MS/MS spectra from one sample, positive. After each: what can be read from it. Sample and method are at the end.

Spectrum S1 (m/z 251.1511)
82.053	8
86.097	10	C5H12N+
98.060	9	C5H8NO+
110.072	79	C5H8N3+
111.074	8
125.071	17	C6H9N2O+
136.078	9
166.062	9	C7H8N3O2+ loss of C5H11N
167.119	25	C9H15N2O+ loss of C3H4N2O
178.135	13	C10H16N3+ loss of C2H3NO2
194.129	8	C10H16N3O+ loss of C2H3NO
195.113	100	C10H15N2O2+ loss of C2H4N2
223.156	7	C11H19N4O+ loss of CO
251.150	13	C12H19N4O2+ (precursor)
What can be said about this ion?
Likely formula C12H18N4O2 ([M+H]+, ion C12H19N4O2+). Class: Carboxylic acids and derivatives. RT 1.0 min.
Ranked candidates for C12H18N4O2 [M+H]+: 0.37 Cyclo(histidyl-leucyl), CC(C)CC1NC(=O)C(Cc2cnc[nH]2)NC1=O; 0.63 something else

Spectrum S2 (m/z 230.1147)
84.081	25	C5H10N+
85.041	10	C3H5N2O+
90.056	15	C3H8NO2+
99.093	18	C5H11N2+
112.077	10
113.072	17	C5H9N2O+
127.087	23	C6H11N2O+
139.088	17	C7H11N2O+ loss of C2H5NO3
141.066	24	C6H9N2O2+ loss of C3H7NO2
159.077	23	C6H11N2O3+ loss of C3H5NO
183.151	14
184.109	68	C8H14N3O2+ loss of CH2O2
211.146	19
230.115	100	C9H16N3O4+ (precursor)
What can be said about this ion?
Likely formula C9H15N3O4 ([M+H]+, ion C9H16N3O4+). RT 0.9 min.
Ranked candidates for C9H15N3O4 [M+H]+: 0.10 C=C(NC(=O)C(C)N)C(=O)NC(C)C(=O)O (in silico); 0.90 something else

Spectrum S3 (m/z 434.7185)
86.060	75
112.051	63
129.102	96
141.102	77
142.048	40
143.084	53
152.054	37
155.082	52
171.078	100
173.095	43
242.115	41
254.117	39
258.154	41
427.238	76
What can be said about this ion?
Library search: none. No confident formula. Fragments with one fitting formula: 86.060 C4H8NO+. RT 1.0 min.

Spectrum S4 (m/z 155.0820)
82.065	69	C5H8N+ loss of C2H3NO2
83.069	4
85.042	22
98.061	14	C5H8NO+ loss of C2H3NO
99.094	21
110.059	4
111.038	4
116.969	3
127.087	39	C6H11N2O+ loss of CO
128.091	3
136.032	7
153.071	3
155.082	100	C7H11N2O2+ (precursor)
What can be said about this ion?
The ion is C7H11N2O2+. This scan alone may not settle the call. RT 0.9 min.
Ranked candidates for C7H10N2O2 [M+H]+: 0.30 Cyclo-prolylglycine, O=C1NCC(=O)N2CCCC12; 0.70 something else

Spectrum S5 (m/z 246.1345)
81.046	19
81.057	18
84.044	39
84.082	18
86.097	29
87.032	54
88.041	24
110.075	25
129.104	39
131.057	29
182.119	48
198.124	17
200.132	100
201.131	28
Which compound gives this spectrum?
Ion formula probably C11H20NO5+. RT 1.0 min.

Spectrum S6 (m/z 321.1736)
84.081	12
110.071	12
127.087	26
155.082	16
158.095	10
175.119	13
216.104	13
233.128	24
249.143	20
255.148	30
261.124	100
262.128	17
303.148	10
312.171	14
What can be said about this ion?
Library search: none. No confident formula. Fragments with one fitting formula: 110.071 C5H8N3+, 84.081 C5H10N+. RT 1.0 min.

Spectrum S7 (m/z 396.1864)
86.097	5	C5H12N+
87.032	5
131.057	9
182.118	15	C10H16NO2+
200.128	64	C10H18NO3+
201.132	9
210.111	6
218.139	22	C10H20NO4+
228.125	24	C11H18NO4+
229.125	4
246.134	100	C11H20NO5+
247.136	11
332.169	8
378.174	5
Which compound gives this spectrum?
Likely formula C16H29NO10 ([M+H]+, ion C16H30NO10+). RT 0.9 min.

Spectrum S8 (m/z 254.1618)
97.076	5	C5H9N2+
98.060	17	C5H8NO+
122.098	5	C8H12N+
125.072	21	C6H9N2O+
166.135	9
167.119	63	C9H15N2O+ loss of C2H5N3O
168.121	5
194.130	28	C10H16N3O+ loss of CH4N2O
195.113	100	C10H15N2O2+ loss of CH5N3
196.117	11
254.162	19	C11H20N5O2+ (precursor)
Identity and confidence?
[M+H]+ of C11H19N5O2; a weak lead is Verpacamide A, NC(N)=NCCCC1NC(=O)C2CCCN2C1=O or something close to it. Class: Carboxylic acids and derivatives. RT 0.9 min.
Ranked candidates for C11H19N5O2 [M+H]+: 0.67 Verpacamide A, NC(N)=NCCCC1NC(=O)C2CCCN2C1=O; 0.33 something else

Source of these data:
Acquired on: maXis
Study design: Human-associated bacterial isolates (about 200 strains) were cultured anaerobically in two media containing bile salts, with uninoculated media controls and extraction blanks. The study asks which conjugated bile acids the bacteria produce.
Run details: medium: fecal culture medium with bile salts; extract: methanol; strain: Bifidobacterium longum subsp. longum 2_2B; time: 72 h anaerobic incubation; method: polar C18 reverse phase, positive ESI, maXis Q-ToF; run type: medium control
Title: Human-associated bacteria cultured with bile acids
